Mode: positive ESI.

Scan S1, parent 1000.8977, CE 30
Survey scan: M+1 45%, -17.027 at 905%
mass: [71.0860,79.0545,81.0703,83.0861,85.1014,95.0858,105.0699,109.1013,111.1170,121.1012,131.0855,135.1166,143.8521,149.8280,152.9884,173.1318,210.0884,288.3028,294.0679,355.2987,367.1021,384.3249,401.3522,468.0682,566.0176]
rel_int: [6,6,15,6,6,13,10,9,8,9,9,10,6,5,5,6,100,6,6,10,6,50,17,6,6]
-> Low-mass fragments fit 105.0699 C8H9+, 95.0858 C7H11+, 81.0703 C6H9+. RT 19.8 min.

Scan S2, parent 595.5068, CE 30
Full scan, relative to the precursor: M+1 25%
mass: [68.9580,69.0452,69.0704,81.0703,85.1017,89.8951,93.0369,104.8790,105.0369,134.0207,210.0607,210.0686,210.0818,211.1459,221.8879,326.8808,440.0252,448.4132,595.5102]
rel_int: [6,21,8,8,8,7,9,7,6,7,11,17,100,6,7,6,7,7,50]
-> Low-mass fragments fit 85.1017 C6H13+, 81.0703 C6H9+, 69.0452 C3H5N2+. RT 19.8 min.

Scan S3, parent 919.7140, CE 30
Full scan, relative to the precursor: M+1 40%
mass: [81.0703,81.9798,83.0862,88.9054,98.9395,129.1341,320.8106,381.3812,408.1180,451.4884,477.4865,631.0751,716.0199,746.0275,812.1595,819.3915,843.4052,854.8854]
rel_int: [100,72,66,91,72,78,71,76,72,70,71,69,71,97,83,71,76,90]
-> Ion formula C57H100KO6+; adduct and structure open. Another ion of the same compound would help confirm this. Much of the strong signal is not assigned to this ion. RT 19.8 min.

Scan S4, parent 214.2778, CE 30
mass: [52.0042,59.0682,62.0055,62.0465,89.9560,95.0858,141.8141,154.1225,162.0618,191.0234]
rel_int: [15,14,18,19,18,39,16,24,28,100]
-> No confident match or formula. RT 19.8 min.

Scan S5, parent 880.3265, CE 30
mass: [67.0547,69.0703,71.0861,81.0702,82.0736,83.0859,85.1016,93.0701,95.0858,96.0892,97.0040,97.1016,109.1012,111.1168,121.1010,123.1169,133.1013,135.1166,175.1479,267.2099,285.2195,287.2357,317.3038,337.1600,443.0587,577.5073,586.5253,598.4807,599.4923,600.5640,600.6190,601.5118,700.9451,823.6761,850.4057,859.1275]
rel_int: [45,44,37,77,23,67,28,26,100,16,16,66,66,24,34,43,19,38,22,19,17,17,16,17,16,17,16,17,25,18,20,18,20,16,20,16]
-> Low-mass fragments fit 95.0858 C7H11+, 83.0859 C6H11+, 81.0702 C6H9+. RT 19.8 min.

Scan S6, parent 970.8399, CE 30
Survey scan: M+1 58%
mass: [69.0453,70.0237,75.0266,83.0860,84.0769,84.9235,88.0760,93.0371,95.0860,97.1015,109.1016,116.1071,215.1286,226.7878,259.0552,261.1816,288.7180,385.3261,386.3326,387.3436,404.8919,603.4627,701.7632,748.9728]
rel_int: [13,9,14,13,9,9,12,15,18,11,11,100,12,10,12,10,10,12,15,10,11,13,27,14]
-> Low-mass fragments fit 116.1071 C6H14NO+, 95.0860 C7H11+, 83.0860 C6H11+. RT 19.9 min.

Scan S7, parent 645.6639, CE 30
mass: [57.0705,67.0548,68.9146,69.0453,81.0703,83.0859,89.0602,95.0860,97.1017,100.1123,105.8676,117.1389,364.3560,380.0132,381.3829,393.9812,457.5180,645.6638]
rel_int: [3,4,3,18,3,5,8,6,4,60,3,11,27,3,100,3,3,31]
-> Low-mass fragments fit 117.1389 C6H17N2+, 100.1123 C6H14N+, 69.0453 C3H5N2+. RT 19.9 min.

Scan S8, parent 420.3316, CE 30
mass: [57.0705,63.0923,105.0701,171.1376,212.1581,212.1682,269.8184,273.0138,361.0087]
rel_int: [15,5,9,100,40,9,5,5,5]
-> Tentatively Triethylene glycol bis(2-ethylhexanoate), CCCCC(CC)C(=O)OCCOCCOCCOC(=O)C(CC)CCCC or a related isomer (C22H42O6, [M+NH4]+). This scan alone may not settle the call. Estimated probability 0.69. RT 19.9 min.
Ranked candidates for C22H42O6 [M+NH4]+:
  Triethylene glycol bis(2-ethylhexanoate), CCCCC(CC)C(=O)OCCOCCOCCOC(=O)C(CC)CCCC: 0.41
  2-[2-(2-octanoyloxyethoxy)ethoxy]ethyl octanoate, CCCCCCCC(=O)OCCOCCOCCOC(=O)CCCCCCC: 0.03
  CCCC(CCC)C(=O)OCCOCCOCCOC(=O)C(CCC)CCC (in silico): 0.03
  not listed: 0.53

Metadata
Mass spectrometer: Thermo Q Exactive HF-X Orbitrap
Study design: Lipidomics of plasma lipoprotein fractions separated by size exclusion chromatography from transgenic mice carrying human PNPLA3 I148M or wild-type PNPLA3. The aim is to compare triglyceride abundance across VLDL fractions to assess VLDL secretion differences.
This injection: method: reversed phase C30, polarity switching; run type: pooled QC; sec fraction: QC Pool; chromatography: Reversed phase; Thermo Accucore C30 (150 x 2.1 mm, 2.6 µm); sample source: Plasma VLDL Fraction
Project: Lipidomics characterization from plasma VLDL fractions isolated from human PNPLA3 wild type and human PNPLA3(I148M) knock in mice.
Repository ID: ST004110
